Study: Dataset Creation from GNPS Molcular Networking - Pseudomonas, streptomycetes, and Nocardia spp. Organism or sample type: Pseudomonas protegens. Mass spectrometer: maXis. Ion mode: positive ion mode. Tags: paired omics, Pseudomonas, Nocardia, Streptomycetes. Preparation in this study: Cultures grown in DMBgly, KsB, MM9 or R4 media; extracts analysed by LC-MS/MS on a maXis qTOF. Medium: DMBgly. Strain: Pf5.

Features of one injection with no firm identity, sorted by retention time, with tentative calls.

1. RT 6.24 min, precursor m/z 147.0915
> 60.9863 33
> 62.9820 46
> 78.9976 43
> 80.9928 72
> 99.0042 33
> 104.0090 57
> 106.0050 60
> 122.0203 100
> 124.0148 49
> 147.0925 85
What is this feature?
Composition C9H11N2+; not identified further. A better scan would help confirm this. Much of the strong signal is not assigned to this ion.

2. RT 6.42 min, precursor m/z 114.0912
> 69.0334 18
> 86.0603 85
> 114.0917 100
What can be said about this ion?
Likely Caprolactam, OC1=NCCCCC1 (C6H11NO, [M+H]+).
Peaks: 69.0334 C4H5O+ loss of C2H7N; 86.0603 C4H8NO+ loss of C2H4; 114.0917 C6H12NO+ precursor
Possible structures for C6H11NO [M+H]+ (probability): Caprolactam, OC1=NCCCCC1 (0.79); not listed (0.21)

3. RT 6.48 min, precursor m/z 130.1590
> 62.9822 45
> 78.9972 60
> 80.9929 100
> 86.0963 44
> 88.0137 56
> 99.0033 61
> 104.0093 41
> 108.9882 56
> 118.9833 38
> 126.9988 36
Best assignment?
Composition C8H20N+; not identified further. A better scan would help confirm this. Much of the strong signal is not assigned to this ion.

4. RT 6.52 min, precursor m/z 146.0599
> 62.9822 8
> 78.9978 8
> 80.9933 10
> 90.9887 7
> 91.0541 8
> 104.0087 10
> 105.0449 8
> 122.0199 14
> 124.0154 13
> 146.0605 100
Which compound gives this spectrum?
Ion formula probably C9H8NO+.

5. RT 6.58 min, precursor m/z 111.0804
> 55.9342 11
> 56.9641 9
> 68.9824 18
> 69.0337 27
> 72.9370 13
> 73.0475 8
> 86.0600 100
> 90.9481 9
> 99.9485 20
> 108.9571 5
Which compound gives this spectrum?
Composition C7H11O+; not identified further. A better scan would help confirm this. Much of the strong signal is not assigned to this ion.

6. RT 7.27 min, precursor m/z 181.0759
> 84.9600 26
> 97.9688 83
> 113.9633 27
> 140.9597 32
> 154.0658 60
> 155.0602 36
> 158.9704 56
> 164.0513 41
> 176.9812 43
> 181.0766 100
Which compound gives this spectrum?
Composition C12H9N2+; not identified further. A better scan would help confirm this. Much of the strong signal is not assigned to this ion.

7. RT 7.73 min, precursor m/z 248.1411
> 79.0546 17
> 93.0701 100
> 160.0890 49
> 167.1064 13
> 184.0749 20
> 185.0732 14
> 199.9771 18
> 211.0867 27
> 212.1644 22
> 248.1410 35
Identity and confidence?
Neutral losses: HCl to 212.1644. Small ions: 93.0701 C7H9+, 79.0546 C6H7+.

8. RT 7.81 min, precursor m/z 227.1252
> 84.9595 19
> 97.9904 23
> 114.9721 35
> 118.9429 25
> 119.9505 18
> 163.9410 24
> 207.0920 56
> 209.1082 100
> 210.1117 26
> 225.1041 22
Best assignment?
No confident match or formula.

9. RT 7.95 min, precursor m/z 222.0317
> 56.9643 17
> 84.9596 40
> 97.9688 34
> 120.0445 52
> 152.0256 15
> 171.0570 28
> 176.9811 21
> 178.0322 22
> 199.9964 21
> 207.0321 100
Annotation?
Ion formula probably C11H9ClNO2+. A better scan would help confirm this. Much of the strong signal is not assigned to this ion.

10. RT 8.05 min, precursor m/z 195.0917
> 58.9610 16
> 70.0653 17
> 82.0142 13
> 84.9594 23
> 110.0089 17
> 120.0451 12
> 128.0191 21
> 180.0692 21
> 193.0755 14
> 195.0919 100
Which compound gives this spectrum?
Ion formula probably C13H11N2+. A better scan would help confirm this.

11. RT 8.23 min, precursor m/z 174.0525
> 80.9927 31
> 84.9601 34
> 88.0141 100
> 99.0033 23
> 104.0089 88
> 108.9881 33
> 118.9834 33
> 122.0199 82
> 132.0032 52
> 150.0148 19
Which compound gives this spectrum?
Composition C8H9NNaO2+; not identified further. This ion alone may not settle the call. Much of the strong signal is not assigned to this ion.

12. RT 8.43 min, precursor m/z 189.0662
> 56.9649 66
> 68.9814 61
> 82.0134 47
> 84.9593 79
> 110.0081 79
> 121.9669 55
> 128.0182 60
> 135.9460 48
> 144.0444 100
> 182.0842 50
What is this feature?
Ion formula probably C10H9N2O2+. A better scan would help confirm this. Much of the strong signal is not assigned to this ion.

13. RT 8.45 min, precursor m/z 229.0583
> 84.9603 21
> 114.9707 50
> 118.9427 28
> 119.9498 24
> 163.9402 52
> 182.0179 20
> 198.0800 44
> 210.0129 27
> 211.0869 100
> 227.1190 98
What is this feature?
Ion formula probably C10H10N2NaO3+. This ion alone may not settle the call. Much of the strong signal is not assigned to this ion.

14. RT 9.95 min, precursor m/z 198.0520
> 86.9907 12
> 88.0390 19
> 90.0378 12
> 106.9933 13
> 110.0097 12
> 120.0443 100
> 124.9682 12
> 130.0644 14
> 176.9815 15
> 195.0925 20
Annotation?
Composition C10H9NNaO2+; not identified further. A better scan would help confirm this. Much of the strong signal is not assigned to this ion.

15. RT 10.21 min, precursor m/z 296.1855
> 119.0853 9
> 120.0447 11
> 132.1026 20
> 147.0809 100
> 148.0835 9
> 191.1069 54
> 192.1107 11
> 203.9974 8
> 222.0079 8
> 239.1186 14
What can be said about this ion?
Formula candidates: C16H26NO4+, score 0.55. If C16H26NO4+: assigned ions: 191.1069 C12H15O2+, 147.0809 C10H11O+, 132.1026 C6H14NO2+, 120.0447 C7H6NO+, 119.0853 C9H11+.

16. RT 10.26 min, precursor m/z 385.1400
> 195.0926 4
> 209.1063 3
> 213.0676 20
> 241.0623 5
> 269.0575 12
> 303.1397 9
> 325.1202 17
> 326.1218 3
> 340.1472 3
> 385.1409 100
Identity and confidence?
Ion formula probably C23H22NaO4+.
Peaks: 241.0623 C16H10NaO+ loss of C7H12O3; 269.0575 C17H10NaO2+ loss of C6H12O2; 325.1202 C21H18NaO2+ loss of C2H4O2; 385.1409 C23H22NaO4+ precursor

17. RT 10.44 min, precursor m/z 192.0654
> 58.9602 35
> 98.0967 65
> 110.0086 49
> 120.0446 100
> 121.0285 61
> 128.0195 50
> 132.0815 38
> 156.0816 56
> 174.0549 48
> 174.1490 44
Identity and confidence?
C10H10NO3+; most likely C10H9NO3 as [M+H]+. No structure assigned. Much of the strong signal is not assigned to this ion.

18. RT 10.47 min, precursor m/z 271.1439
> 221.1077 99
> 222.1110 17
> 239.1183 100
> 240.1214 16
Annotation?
Neutral losses: CH4O to 239.1183. Formula candidates: C16H19N2O2+, score 0.87. Top candidate: [M+H]+ of C16H18N2O2. If C16H19N2O2+: fragment formulas: 239.1183 C15H15N2O+, 221.1077 C15H13N2+.

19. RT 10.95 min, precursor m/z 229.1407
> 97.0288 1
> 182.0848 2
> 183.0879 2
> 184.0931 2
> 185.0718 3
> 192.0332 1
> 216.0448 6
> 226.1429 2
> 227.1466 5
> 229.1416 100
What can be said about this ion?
Composition C10H22NaO4+; not identified further. This ion alone may not settle the call.

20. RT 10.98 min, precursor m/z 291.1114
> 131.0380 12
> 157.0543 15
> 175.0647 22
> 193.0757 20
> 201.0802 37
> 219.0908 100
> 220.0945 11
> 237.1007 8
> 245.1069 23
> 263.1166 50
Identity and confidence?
Reads as calcium adduct ion (CaC11H23O6+).

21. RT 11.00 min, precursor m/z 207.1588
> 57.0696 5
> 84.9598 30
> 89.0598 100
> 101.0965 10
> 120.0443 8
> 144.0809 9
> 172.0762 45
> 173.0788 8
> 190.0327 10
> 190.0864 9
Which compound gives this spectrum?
Likely Triethylene glycol monobutyl ether, CCCCOCCOCCOCCO (C10H22O4, [M+H]+). Class: Organooxygen compounds.
Peaks: 57.0696 C4H9+ from *CCCC; 89.0598 C4H9O2+ from *CCOCCO; 101.0965 C6H13O+ from *CCOCCCC
Possible structures for C10H22O4 [M+H]+ (probability): Triethylene glycol monobutyl ether, CCCCOCCOCCOCCO (0.72); not listed (0.28)

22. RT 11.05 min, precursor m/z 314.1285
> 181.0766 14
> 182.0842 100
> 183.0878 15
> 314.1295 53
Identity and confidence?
Tentatively 3-(9H-pyrido[3,4-b]indol-1-ylmethyl)-1,3-dihydroindol-2-one, O=C1Nc2ccccc2C1Cc1nccc2c1[nH]c1ccccc12 (C20H15N3O, [M+H]+).
Peaks: 181.0766 C12H9N2+ loss of C8H7NO; 182.0842 C12H10N2+•; 314.1295 C20H16N3O+ precursor
Possible structures for C20H15N3O [M+H]+ (probability): 3-(9H-pyrido[3,4-b]indol-1-ylmethyl)-1,3-dihydroindol-2-one, O=C1Nc2ccccc2C1Cc1nccc2c1[nH]c1ccccc12 (0.66); not listed (0.34)

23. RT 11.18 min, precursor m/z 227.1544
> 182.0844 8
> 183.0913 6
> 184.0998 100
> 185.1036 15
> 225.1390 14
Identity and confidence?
Tentatively N-Isopropyl-N-phenyl-p-phenylenediamine, CC(C)Nc1ccc(Nc2ccccc2)cc1 (C15H18N2, [M+H]+).
Peaks: 183.0913 C12H11N2+ loss of C3H8; 184.0998 C12H12N2+•
Possible structures for C15H18N2 [M+H]+ (probability): N-Isopropyl-N-phenyl-p-phenylenediamine, CC(C)Nc1ccc(Nc2ccccc2)cc1 (0.58); not listed (0.42)

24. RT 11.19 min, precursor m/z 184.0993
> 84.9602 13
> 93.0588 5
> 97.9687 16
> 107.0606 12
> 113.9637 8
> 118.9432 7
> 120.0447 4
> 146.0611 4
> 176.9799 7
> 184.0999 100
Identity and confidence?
Small ions: 107.0606 C6H7N2+.

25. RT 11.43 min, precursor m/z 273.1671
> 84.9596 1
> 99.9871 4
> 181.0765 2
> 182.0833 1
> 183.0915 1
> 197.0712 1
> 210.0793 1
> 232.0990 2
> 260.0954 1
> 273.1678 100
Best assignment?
Composition C12H26NaO5+; not identified further. This ion alone may not settle the call.

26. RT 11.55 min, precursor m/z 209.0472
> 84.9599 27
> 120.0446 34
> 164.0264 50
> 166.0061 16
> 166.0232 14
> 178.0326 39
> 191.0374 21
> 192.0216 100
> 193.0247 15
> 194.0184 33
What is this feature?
C10H10ClN2O+; most likely C10H9ClN2O as [M+H]+. No structure assigned.
Peaks: 120.0446 C7H6NO+ loss of C3H4ClN; 164.0264 C9H7ClN+ loss of CH3NO; 166.0061 C8H5ClNO+ loss of C2H5N; 191.0374 C10H8ClN2+ loss of H2O; 192.0216 C10H7ClNO+ loss of NH3

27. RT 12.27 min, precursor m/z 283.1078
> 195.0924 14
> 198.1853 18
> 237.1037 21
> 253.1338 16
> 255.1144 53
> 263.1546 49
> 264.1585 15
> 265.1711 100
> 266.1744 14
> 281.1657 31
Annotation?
Neutral losses: CO to 255.1144, CH2O2 to 237.1037.

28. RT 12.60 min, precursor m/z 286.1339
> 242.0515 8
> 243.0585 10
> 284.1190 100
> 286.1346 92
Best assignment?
C19H16N3+; most likely C19H15N3 as [M+H]+. No structure assigned.

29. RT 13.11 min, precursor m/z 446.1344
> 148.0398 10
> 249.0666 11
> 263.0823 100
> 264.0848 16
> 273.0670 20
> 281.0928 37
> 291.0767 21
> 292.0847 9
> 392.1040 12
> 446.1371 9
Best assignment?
C24H20N3O6+; most likely C24H19N3O6 as [M+H]+. No structure assigned.
Peaks: 148.0398 C8H6NO2+; 249.0666 C15H9N2O2+ loss of C9H11NO4; 263.0823 C16H11N2O2+ loss of C8H9NO4; 273.0670 C17H9N2O2+ loss of C7H11NO4; 281.0928 C16H13N2O3+ loss of C8H7NO3; 291.0767 C17H11N2O3+ loss of C7H9NO3; 392.1040 C24H14N3O3+ loss of 3 H2O; 446.1371 C24H20N3O6+ precursor

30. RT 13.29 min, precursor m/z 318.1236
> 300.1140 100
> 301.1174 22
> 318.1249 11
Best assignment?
Ion formula probably C19H16N3O2+.
Peaks: 300.1140 C19H14N3O+ loss of H2O; 318.1249 C19H16N3O2+ precursor

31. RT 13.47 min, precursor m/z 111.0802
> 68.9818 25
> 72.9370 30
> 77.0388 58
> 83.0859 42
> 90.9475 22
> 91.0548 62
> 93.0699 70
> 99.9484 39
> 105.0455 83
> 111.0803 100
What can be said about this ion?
C7H11O+; most likely C7H10O as [M+H]+. No structure assigned.

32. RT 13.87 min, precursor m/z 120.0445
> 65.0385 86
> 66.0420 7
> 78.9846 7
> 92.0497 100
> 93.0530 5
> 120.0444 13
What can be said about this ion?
[M+H-H2O]+ of C7H7NO2; probably 2-Aminobenzoic acid, Nc1ccccc1C(=O)O or a near isomer.
Peaks: 65.0385 C5H5+ loss of C2HNO; 92.0497 C6H6N+ loss of CO; 120.0444 C7H6NO+ precursor
Possible structures for C7H7NO2 [M+H-H2O]+ (probability): 2-Aminobenzoic acid, Nc1ccccc1C(=O)O (0.47); not listed (0.53)

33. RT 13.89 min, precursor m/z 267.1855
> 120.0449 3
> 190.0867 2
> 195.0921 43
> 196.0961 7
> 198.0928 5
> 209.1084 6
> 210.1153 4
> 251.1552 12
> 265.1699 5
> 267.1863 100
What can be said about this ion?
C18H23N2+; most likely C18H22N2 as [M+H]+. No structure assigned.
Peaks: 195.0921 C13H11N2+ loss of C5H12; 209.1084 C14H13N2+ loss of C4H10; 251.1552 C17H19N2+ loss of CH4; 267.1863 C18H23N2+ precursor

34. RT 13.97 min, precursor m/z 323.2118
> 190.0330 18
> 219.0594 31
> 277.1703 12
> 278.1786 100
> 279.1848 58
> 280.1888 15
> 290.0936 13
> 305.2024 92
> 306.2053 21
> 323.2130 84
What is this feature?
C21H27N2O+; most likely C21H26N2O as [M+H]+. No structure assigned.
Peaks: 277.1703 C19H21N2+ loss of C2H6O; 278.1786 C19H22N2+•; 305.2024 C21H25N2+ loss of H2O; 323.2130 C21H27N2O+ precursor
